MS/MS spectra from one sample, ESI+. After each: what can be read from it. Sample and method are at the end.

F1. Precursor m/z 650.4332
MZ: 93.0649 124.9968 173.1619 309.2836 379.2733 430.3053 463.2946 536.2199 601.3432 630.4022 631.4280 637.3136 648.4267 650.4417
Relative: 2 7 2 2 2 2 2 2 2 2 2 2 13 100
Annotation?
Tentative composition C33H65NO9P+. A better scan would help confirm this. Retention time: 683 s.

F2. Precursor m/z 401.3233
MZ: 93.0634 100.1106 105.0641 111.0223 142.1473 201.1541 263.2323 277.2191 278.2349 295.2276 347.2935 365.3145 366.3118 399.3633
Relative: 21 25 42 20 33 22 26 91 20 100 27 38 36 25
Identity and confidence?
Losses from the precursor: 3 H2O to 347.2935. Low-mass fragments fit 105.0641 C3H9N2O2+, 100.1106 C6H14N+. No confident formula. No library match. Retention time: 687 s.

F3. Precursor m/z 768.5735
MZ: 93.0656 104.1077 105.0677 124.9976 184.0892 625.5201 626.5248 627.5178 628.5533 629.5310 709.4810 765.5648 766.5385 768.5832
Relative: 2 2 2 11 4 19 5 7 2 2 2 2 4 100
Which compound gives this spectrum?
Low-mass fragments fit 104.1077 C5H14NO+. No confident formula. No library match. Retention time: 701 s.

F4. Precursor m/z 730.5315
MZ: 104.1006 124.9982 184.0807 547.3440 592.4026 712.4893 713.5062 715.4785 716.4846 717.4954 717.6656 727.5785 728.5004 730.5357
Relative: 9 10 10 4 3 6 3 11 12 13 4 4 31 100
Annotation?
Tentative composition C40H77NO8P+. Retention time: 708 s.

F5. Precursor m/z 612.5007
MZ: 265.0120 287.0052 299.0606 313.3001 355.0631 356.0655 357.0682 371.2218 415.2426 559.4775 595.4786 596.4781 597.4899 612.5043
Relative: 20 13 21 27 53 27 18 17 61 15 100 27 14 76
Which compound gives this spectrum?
Losses from the precursor: NH3 to 595.4786. No confident formula. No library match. Retention time: 717 s.

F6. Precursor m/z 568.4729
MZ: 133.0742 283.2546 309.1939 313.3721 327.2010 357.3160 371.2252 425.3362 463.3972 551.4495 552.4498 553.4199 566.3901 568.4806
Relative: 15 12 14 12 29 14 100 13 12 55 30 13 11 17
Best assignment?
Tentative composition C30H66NO8+. The call may need more than this one scan. Retention time: 720 s.

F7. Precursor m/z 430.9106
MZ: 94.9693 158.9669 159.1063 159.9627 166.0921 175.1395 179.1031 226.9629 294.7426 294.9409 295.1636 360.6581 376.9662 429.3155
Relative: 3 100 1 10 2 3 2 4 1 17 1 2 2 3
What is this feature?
Reads as inorganic or metal-containing ion. Retention time: 836 s.

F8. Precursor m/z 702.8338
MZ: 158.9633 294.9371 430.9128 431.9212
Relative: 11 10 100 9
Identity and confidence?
Probably not a sample metabolite as such: salt cluster ion, C7H9N2O21Na9K+. Retention time: 863 s.

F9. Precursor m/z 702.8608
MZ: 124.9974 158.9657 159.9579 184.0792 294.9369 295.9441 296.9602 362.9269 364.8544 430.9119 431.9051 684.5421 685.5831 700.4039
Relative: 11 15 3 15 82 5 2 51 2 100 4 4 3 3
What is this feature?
Probably not a sample metabolite as such: salt cluster ion, C10H10O20Na11+. Retention time: 903 s.

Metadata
Organism or sample type: Homo sapiens
Mass spectrometer: micrOTOF-Q II
Study design: Metabolomics and lipidomics of cells infected with SARS-CoV-2 to find biomarkers of the inflammatory condition.
Method: HPLC-MS, micrOTOF-Q II
Title: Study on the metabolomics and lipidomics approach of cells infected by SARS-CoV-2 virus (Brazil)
Tags: mass spectrometry, metabolomics, lipidomics, SARS-CoV-2
MassIVE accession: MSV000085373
